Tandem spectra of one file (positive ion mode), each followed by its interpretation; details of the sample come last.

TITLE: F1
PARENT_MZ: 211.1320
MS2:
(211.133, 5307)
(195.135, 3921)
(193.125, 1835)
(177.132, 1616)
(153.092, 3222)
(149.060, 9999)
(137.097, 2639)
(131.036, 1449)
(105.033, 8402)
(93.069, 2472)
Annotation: Ion C12H19O3+, likely [M+H]+ of C12H18O3; structure open. Observed at 3.5 min.
Assigned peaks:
- m/z 93.069 C7H9+ (C5H10O3 lost)
- m/z 105.033 C7H5O+ (C5H14O2 lost)
- m/z 137.097 C9H13O+ (C3H6O2 lost)
- m/z 149.060 C9H9O2+ (C3H10O lost)
- m/z 211.133 C12H19O3+ precursor

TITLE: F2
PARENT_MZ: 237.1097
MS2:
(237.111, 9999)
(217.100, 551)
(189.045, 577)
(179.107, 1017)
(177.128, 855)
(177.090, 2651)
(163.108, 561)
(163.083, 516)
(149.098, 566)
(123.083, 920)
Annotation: Tentative composition C11H18NaO4+. Observed at 3.3 min.

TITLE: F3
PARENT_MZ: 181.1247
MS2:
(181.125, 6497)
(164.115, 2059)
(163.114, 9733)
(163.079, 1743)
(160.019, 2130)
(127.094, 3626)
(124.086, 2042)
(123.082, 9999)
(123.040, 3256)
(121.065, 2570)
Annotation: Neutral losses: H2O to 163.114, 3 H2O to 127.094. Fragments with one fitting formula: 123.082 C8H11O+. No formula scored well. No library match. Observed at 3.3 min.

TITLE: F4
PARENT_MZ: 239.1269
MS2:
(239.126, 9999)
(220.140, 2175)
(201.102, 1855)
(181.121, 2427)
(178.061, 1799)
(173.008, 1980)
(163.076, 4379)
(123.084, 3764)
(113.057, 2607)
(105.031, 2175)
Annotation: Tentative composition C13H19O4+. Observed at 3.4 min.

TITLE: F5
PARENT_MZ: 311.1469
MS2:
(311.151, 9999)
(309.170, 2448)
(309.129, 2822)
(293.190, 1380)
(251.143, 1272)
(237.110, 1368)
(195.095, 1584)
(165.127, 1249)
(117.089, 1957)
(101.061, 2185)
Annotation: Fragments with one fitting formula: 101.061 C5H9O2+. No formula scored well. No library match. Observed at 3.3 min.

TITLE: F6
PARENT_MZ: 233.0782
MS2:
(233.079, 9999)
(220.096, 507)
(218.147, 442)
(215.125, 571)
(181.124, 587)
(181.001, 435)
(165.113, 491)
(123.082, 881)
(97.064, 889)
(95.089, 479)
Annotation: Tentative composition C11H14NaO4+. Observed at 3.4 min.

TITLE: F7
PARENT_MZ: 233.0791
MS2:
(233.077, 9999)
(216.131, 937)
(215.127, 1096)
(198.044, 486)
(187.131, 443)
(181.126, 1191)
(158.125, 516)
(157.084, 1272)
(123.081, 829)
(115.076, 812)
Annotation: Tentative composition C11H14NaO4+. This scan alone may not settle the call. Observed at 3.3 min.

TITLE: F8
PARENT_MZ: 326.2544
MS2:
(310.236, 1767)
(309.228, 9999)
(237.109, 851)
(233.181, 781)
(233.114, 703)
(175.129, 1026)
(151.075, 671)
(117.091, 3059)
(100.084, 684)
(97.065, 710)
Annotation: Ion C15H36NO6+, likely [M+NH4]+ of C15H32O6; structure open. Likely class: Organooxygen compounds. This scan alone may not settle the call. Observed at 3.4 min.
Structure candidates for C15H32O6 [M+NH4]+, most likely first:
- OCCCOCCCOCCCOCCCOCCCO (28%)
- PPG (5), CC(O)COC(C)COC(C)COC(C)COC(C)CO (11%)
- CC(O)COCC(C)OC(C)COCC(C)OC(C)CO (4%)
- other (57%)
Assigned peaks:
- m/z 97.065 C6H9O+
- m/z 117.091 C6H13O2+
- m/z 151.075 C9H11O2+ (C6H25NO4 lost)
- m/z 309.228 C15H33O6+ (NH3 lost)

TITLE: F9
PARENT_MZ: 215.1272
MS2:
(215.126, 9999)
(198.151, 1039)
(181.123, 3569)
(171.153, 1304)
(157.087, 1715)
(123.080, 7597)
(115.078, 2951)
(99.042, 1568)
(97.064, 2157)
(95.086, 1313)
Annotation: Ion formula C11H19O4+; adduct and structure open. This scan alone may not settle the call. Observed at 3.4 min.

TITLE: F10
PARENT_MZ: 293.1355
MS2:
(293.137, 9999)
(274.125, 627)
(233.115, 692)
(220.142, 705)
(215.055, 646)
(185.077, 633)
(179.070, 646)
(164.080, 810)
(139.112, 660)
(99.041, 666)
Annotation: Tentative composition C14H22NaO5+. The call may need more than this one scan. Observed at 3.3 min.

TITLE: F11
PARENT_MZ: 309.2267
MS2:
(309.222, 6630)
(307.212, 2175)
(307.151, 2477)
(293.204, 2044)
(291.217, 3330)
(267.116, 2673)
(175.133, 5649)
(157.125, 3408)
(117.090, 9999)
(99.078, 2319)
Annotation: Neutral losses: H2O to 291.217. No formula scored well. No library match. Observed at 3.3 min.

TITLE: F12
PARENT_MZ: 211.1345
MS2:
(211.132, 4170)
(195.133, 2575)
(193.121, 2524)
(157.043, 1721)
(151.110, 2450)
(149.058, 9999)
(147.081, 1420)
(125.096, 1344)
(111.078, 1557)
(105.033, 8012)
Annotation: Tentative composition C12H19O3+. This scan alone may not settle the call. Observed at 3.4 min.
Assigned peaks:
- m/z 105.033 C7H5O+ (C5H14O2 lost)
- m/z 125.096 C8H13O+ (C4H6O2 lost)
- m/z 147.081 C10H11O+ (C2H8O2 lost)
- m/z 149.058 C9H9O2+ (C3H10O lost)
- m/z 193.121 C12H17O2+ (H2O lost)
- m/z 211.132 C12H19O3+ precursor

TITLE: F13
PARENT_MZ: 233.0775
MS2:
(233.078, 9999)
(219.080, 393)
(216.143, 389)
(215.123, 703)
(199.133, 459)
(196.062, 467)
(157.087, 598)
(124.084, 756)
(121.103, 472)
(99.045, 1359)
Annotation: Tentative composition C11H14NaO4+. This scan alone may not settle the call. Observed at 3.5 min.

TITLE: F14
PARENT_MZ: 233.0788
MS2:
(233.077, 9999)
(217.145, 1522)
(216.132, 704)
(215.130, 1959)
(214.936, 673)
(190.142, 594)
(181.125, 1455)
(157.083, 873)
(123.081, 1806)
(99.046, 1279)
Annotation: Tentative composition C11H14NaO4+. This scan alone may not settle the call. Observed at 3.3 min.

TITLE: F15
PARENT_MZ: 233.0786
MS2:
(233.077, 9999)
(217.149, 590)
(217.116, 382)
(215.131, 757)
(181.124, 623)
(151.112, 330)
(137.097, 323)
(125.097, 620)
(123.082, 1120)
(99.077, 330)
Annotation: Tentative composition C11H14NaO4+. This scan alone may not settle the call. Observed at 3.5 min.

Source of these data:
MS platform: maXis
Run details: run type: blank
Dataset: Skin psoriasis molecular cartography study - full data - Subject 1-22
Keywords: Skin, Psoriasis
